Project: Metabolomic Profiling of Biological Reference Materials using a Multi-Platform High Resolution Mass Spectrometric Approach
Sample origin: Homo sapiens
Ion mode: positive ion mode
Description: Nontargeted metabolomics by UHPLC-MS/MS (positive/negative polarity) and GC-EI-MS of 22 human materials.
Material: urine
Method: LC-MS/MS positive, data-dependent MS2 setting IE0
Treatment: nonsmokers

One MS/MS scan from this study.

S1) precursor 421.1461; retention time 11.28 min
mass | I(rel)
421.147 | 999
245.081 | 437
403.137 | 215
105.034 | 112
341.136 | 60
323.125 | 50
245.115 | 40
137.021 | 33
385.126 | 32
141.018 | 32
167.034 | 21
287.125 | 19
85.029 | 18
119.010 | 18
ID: Ion formula probably C19H26NaO9+.
Peak formulas, by exact mass: m/z 421.147 C19H26NaO9+ (precursor); m/z 403.137 C19H24NaO8+ (loss of H2O); m/z 341.136 C18H22NaO5+ (loss of CH4O4); m/z 287.125 C15H20NaO4+; m/z 245.115 C13H18NaO3+; m/z 245.081 C14H13O4+; m/z 167.034 C8H7O4+; m/z 141.018 C6H5O4+; m/z 137.021 C5H6NaO3+; m/z 119.010 C5H4NaO2+; m/z 105.034 C7H5O+; m/z 85.029 C4H5O2+
